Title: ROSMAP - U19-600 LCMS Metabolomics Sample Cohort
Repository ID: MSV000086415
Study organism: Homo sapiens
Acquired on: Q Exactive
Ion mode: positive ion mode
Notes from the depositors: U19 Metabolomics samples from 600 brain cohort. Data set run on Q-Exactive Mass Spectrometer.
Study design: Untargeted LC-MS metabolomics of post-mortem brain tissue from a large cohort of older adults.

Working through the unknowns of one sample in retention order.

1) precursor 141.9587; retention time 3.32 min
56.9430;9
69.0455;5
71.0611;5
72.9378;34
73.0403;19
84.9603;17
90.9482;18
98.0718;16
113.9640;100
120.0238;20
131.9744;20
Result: Reads as iron adduct ion (FeC3H4NO2+).

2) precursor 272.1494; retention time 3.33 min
85.0291;5 C4H5O2+
90.9772;23
95.0861;4 C7H11+
99.0810;7 C6H11O+
105.0339;8 C7H5O+
127.1119;4 C8H15O+
133.1013;6 C10H13+
139.0753;13 C8H11O2+
141.0910;6 C8H13O2+
149.0598;100 C9H9O2+
150.0634;14
208.9551;4
219.1381;9
221.1535;4
237.1485;57
238.1525;8
239.1641;9
Result: Best ion formula, uncertain: C13H22NO5+.
Ranked candidates for C13H18O5 [M+NH4]+: 2-[2-(2-hydroxyethoxy)ethoxy]ethyl benzoate, O=C(OCCOCCOCCO)c1ccccc1, p=0.15 | other, p=0.85

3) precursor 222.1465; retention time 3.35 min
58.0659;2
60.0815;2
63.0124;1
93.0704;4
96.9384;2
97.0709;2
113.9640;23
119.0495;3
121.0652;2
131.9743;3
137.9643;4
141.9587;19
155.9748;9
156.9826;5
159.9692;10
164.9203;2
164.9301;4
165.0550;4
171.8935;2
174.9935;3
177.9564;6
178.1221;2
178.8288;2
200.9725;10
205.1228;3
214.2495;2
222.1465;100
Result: Composition C11H21NNaO2+; not identified further. This ion alone may not settle the call.
